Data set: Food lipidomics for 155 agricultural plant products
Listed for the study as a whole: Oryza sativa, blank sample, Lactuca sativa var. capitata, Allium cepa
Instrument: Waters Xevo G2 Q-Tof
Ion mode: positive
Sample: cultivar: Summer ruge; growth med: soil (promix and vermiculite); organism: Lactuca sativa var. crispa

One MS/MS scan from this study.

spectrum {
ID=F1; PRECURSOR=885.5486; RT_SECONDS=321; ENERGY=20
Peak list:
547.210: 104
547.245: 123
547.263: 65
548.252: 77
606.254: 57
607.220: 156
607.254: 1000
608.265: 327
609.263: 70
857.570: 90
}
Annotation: Ion C55H73N4O6+, likely [M+H]+ of C55H72N4O6; structure open. Likely class: Tetrapyrroles and derivatives. This scan alone may not settle the call. Confidence 0.84.
Structure candidates for C55H72N4O6 [M+H]+, most likely first: C=CC1=C(C)C2=NC1=CC1=NC(=C(CC)C1=CO)C=c1[nH]c3c(c1C)C(=O)C(C(=O)OC)C=3C1=NC(=C2)C(C)C1CCC(=O)OCC=C(C)CCCC(C)CCCC(C)CCCC(C)C (30%); C=CC1=C(C)C2=NC1=CC1=NC(=CC3=NC4=C(C5=NC(=C2)C(C)C5CCC(=O)OCC=C(C)CCCC(C)CCCC(C)CCCC(C)C)C(O)(C(=O)OC)C(=O)C4=C3C)C(CC)=C1C (6%); C=CC1=C2C=C3N=C(C=c4[nH]c5c(c4C)C(=O)C(C(=O)OC)C=5C4=NC(=CC(=N2)C1=CO)C(C)C4CCC(=O)OCC=C(C)CCCC(C)CCCC(C)CCCC(C)C)C(CC)=C3C (3%); other (61%)
Peak assignments: 607.254 C35H35N4O6+; 606.254 C36H36N3O6+; 548.252 C34H34N3O4+; 547.263 C35H35N2O4+; 547.245 C36H35O5+; 547.210 C35H31O6+
